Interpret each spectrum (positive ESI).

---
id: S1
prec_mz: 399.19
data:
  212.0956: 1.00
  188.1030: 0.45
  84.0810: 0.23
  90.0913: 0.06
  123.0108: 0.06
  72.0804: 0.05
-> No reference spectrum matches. Formula: undetermined. By mass alone: 90.0913 C4H12NO+, 84.0810 C5H10N+, 72.0804 C4H10N+. Commonly read as 84.0810 (lysine or pipecolate immonium), though other structures fit. tR 11.8 min.

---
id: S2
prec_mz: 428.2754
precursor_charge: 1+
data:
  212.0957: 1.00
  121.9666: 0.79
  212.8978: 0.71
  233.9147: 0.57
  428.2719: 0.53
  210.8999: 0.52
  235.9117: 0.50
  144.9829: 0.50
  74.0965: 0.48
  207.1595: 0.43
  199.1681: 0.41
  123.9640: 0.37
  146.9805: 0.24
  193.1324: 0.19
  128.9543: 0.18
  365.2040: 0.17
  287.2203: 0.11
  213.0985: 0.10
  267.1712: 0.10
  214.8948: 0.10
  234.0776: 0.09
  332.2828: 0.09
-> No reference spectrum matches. Formula: undetermined. By mass alone: 74.0965 C4H12N+. tR 23.7 min.

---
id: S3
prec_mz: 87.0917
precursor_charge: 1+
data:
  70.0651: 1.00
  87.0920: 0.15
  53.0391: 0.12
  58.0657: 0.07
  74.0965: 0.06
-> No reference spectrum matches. Formula: undetermined. By mass alone: 70.0651 C4H8N+. Commonly read as 70.0651 (proline immonium), though other structures fit. tR 16.8 min.

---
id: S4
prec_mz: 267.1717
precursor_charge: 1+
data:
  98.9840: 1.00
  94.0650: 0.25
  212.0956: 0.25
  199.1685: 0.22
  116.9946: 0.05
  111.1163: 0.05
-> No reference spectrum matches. Formula: undetermined. By mass alone: 94.0650 C6H8N+. tR 19.0 min.

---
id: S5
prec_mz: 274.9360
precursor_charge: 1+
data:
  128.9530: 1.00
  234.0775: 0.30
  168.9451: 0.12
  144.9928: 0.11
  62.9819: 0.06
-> Reads as inorganic or metal-containing ion. tR 13.0 min.

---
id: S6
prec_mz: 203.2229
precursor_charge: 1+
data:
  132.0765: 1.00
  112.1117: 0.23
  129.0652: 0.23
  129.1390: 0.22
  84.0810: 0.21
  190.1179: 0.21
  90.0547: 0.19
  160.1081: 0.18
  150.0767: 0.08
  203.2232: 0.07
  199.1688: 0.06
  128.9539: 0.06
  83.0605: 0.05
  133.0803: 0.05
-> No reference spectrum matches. Formula: undetermined. By mass alone: 129.1390 C7H17N2+. tR 12.3 min.

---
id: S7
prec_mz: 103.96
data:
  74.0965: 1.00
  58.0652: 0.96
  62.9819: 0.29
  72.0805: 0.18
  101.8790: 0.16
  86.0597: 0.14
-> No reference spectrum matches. Formula: undetermined. tR 23.8 min.

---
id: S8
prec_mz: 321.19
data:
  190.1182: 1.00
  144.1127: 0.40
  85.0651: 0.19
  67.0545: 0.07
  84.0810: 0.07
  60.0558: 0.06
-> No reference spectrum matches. Formula: undetermined. By mass alone: 144.1127 C6H14N3O+, 85.0651 C5H9O+, 84.0810 C5H10N+, 67.0545 C5H7+. tR 12.1 min.

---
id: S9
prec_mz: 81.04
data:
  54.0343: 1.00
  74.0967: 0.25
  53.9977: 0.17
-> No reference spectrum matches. Formula: undetermined. tR 23.5 min.

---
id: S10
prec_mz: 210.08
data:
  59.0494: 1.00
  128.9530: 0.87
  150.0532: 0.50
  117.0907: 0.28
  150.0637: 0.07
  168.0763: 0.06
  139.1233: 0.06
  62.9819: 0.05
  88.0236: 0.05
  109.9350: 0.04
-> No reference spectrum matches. Formula: undetermined. By mass alone: 117.0907 C6H13O2+, 59.0494 C3H7O+. tR 11.9 min.

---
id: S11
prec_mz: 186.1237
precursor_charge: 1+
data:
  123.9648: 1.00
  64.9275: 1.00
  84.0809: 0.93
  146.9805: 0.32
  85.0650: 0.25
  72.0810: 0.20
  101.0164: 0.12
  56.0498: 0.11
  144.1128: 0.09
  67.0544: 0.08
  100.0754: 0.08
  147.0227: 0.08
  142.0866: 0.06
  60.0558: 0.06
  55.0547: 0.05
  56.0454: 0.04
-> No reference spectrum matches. Formula: undetermined. By mass alone: 144.1128 C6H14N3O+, 142.0866 C7H12NO2+, 100.0754 C5H10NO+, 85.0650 C5H9O+, 84.0809 C5H10N+, 72.0810 C4H10N+, 67.0544 C5H7+, 56.0498 C3H6N+. Commonly read as 84.0809 (lysine or pipecolate immonium), though other structures fit. tR 11.6 min.

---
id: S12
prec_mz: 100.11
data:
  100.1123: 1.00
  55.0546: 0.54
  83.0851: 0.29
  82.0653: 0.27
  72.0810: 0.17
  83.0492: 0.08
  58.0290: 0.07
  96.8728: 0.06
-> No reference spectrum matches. Formula: undetermined. By mass alone: 83.0851 C6H11+. tR 11.8 min.

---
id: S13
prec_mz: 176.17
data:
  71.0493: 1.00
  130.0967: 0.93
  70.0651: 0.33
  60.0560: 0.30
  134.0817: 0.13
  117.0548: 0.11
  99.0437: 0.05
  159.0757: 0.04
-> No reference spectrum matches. Formula: undetermined. tR 12.6 min.

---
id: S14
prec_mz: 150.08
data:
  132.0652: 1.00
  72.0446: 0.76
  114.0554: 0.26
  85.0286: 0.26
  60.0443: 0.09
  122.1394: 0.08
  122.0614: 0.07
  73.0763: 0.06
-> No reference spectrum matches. Formula: undetermined. By mass alone: 73.0763 C3H9N2+. tR 13.2 min.

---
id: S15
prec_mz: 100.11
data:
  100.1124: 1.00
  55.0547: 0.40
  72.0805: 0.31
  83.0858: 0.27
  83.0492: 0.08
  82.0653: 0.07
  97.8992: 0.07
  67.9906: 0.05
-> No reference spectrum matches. Formula: undetermined. By mass alone: 72.0805 C4H10N+. tR 12.4 min.

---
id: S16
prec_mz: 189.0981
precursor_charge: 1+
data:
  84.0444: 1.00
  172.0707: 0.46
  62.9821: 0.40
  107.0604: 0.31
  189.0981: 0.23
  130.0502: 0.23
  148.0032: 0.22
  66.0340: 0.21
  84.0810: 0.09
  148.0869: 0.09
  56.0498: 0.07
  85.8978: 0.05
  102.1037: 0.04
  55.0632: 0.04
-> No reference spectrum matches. Formula: undetermined. By mass alone: 130.0502 C5H8NO3+, 107.0604 C6H7N2+, 84.0810 C5H10N+, 84.0444 C4H6NO+, 66.0340 C4H4N+, 56.0498 C3H6N+. Commonly read as 84.0444 (glutamate or glutamine fragment), though other structures fit. tR 12.8 min.

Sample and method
Organism: Homo sapiens
Instrument: Q Exactive
Extract: chloroform/methanol/water (1:3:1)
Material: urine
Smoking: ExSmoker
Method: pHILIC, Q Exactive, positive mode MS/MS
Clinical group: resistant hypertension patients
Title: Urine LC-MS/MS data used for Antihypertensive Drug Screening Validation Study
